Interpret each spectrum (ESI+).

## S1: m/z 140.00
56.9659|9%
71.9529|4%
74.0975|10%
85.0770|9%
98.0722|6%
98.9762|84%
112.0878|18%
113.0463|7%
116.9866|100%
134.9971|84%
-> Reads as inorganic or metal-containing ion. Estimated probability 0.80. Eluted at 18.4 min.

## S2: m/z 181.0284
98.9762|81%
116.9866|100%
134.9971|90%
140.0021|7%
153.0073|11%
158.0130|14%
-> Reads as calcium adduct ion (CaC6H9N2O2+). Estimated probability 0.89. Eluted at 18.4 min.

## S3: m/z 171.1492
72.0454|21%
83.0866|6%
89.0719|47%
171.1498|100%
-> Small ions: 89.0719 C3H9N2O+, 83.0866 C6H11+, 72.0454 C3H6NO+. No formula scored well. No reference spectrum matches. Eluted at 18.5 min.

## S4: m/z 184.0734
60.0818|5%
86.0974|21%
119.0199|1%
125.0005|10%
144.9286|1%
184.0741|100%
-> Small ions: 86.0974 C5H12N+. No formula scored well. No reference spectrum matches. Eluted at 18.6 min.

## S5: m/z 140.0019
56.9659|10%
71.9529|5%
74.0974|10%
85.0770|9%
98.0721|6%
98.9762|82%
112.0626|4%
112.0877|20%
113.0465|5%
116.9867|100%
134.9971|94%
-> Reads as inorganic or metal-containing ion. Estimated probability 0.80. Eluted at 18.6 min.

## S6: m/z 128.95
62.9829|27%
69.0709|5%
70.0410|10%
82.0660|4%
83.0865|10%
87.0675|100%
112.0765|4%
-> No formula scored well. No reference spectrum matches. Eluted at 18.6 min.

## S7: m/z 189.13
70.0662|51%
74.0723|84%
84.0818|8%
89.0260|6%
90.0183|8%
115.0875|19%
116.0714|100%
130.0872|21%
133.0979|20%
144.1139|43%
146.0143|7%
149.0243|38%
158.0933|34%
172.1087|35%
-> No formula scored well. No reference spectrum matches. Eluted at 18.6 min.

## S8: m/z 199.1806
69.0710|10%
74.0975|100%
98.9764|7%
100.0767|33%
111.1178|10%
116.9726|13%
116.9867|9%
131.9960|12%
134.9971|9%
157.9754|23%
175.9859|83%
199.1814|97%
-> Small ions: 111.1178 C8H15+, 100.0767 C5H10NO+, 74.0975 C4H12N+. No formula scored well. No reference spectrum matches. Eluted at 18.7 min.

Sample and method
Organism: Avena barbata
Acquired on: Q Exactive
Preparation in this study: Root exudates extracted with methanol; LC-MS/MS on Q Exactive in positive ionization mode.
Extract: methanol
Material: root exudate
Time: 9 weeks
Setting: hydroponic culture
Method: positive mode, MS/MS, Q Exactive
Study: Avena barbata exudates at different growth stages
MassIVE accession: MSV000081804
